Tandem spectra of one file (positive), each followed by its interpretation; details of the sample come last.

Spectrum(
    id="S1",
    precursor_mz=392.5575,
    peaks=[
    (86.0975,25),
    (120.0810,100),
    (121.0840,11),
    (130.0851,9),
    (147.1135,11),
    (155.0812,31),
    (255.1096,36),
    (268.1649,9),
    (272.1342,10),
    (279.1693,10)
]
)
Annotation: By mass alone: 86.0975 C5H12N+. Retention time: 220 s.

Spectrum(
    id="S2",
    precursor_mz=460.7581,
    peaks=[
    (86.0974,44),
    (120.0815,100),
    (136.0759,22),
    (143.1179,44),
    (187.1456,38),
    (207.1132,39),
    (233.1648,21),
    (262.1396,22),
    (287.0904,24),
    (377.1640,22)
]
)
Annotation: By mass alone: 86.0974 C5H12N+. Retention time: 219 s.

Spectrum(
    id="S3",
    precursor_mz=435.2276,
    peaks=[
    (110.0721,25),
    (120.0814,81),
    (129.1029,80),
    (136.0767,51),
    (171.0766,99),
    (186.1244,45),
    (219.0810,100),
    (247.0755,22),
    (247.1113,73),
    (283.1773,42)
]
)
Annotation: By mass alone: 171.0766 C7H11N2O3+. Ranked ion formulas (unconfirmed): C26H31N2O4+ (81% of fragment height). If right, neutral C26H30N2O4, [M+H]+. Retention time: 173 s.

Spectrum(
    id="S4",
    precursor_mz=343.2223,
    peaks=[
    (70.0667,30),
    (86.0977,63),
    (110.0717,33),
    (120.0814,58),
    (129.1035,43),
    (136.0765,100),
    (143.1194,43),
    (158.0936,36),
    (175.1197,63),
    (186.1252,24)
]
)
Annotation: By mass alone: 86.0977 C5H12N+. Retention time: 164 s.

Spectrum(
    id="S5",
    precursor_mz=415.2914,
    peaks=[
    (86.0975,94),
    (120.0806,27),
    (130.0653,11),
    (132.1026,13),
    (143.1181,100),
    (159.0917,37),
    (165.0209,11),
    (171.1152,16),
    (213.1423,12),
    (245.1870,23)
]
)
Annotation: Likely formula C20H38N4O5 ([M+H]+, ion C20H39N4O5+). Retention time: 226 s.

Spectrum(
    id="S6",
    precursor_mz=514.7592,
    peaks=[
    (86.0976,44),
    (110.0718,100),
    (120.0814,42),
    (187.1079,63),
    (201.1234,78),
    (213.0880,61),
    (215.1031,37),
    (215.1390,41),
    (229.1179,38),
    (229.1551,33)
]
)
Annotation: By mass alone: 86.0976 C5H12N+. Retention time: 224 s.

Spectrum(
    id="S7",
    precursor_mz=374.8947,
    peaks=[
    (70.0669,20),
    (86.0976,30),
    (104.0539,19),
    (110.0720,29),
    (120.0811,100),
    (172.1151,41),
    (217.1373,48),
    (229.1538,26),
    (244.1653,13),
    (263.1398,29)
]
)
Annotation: By mass alone: 86.0976 C5H12N+. Retention time: 205 s.

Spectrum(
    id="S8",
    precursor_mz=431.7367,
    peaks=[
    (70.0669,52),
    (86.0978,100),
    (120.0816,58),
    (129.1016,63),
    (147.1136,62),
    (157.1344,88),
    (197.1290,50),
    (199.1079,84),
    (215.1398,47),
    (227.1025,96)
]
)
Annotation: By mass alone: 157.1344 C8H17N2O+. Retention time: 158 s.

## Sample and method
Source: Mus musculus
Mass spectrometer: impact
This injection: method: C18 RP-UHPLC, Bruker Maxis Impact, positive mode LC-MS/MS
